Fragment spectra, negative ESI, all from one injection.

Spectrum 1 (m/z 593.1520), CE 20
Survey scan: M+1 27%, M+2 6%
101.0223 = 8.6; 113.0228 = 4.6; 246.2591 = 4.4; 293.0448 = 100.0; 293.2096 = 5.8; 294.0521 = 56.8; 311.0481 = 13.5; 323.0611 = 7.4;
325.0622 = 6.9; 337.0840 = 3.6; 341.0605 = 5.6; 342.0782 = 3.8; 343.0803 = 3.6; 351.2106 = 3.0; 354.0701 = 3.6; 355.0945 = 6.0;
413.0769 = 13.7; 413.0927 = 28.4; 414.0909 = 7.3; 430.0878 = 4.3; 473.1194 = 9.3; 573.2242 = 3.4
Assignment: Likely Vitexin 2''-O-glucoside, O=c1cc(-c2ccc(O)cc2)oc2c(C3OC(CO)C(O)C(O)C3OC3OC(CO)C(O)C(O)C3O)c(O)cc(O)c12 or a close isomer (C27H30O15, [M-H]-). (p = 0.84). Elutes at 0.3 min.
Structure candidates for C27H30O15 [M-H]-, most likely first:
  Vitexin 2''-O-glucoside, O=c1cc(-c2ccc(O)cc2)oc2c(C3OC(CO)C(O)C(O)C3OC3OC(CO)C(O)C(O)C3O)c(O)cc(O)c12: 0.40
  Meloside A, O=c1cc(-c2ccc(O)cc2)oc2cc(O)c(C3OC(CO)C(O)C(O)C3OC3OC(CO)C(O)C(O)C3O)c(O)c12: 0.31
  other: 0.29
Peaks:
  413.0927 C14H21O14- loss of C13H8O
  325.0622 C7H17O14-
  323.0611 C11H15O11-
  294.0521 C17H10O5-•
  293.0448 C17H9O5-

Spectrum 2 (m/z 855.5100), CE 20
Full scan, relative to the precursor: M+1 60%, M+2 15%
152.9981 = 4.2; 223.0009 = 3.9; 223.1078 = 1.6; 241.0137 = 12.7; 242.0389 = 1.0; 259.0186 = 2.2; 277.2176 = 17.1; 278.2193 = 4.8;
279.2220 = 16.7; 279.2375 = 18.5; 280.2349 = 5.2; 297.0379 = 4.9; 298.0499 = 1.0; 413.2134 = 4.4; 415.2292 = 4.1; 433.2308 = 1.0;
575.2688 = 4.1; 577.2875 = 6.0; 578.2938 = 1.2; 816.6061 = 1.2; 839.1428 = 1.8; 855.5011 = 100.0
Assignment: Ion formula C45H76O13P-; adduct and structure open. Elutes at 3.4 min.

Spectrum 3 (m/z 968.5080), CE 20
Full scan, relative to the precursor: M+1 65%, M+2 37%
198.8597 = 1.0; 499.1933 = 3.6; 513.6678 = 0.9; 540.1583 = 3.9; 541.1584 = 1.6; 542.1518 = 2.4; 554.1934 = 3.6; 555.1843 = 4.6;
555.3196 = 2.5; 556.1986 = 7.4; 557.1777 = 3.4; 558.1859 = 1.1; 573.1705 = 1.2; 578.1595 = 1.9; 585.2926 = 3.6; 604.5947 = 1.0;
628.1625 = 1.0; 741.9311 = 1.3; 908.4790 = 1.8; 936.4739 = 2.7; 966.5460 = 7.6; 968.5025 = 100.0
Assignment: Neutral losses: CH4O to 936.4739, C2H4O2 to 908.4790. Elutes at 4.5 min.

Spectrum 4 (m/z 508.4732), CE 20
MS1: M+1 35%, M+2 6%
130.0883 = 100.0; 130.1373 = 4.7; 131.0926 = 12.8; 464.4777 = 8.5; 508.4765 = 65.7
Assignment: Formula candidates: C32H62NO3-, score 0.70. Top candidate: [M-H]- of C32H63NO3. By mass alone: 130.0883 C6H12NO2-. Elutes at 4.9 min.

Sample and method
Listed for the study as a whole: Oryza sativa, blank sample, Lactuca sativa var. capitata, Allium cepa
Instrument: Waters Xevo G2 Q-Tof
This injection: organism: Cucumis melo var. cantalupo; tissue: leaf, stem; growth med: soil (promix and vermiculite); cultivar: Lennon
Data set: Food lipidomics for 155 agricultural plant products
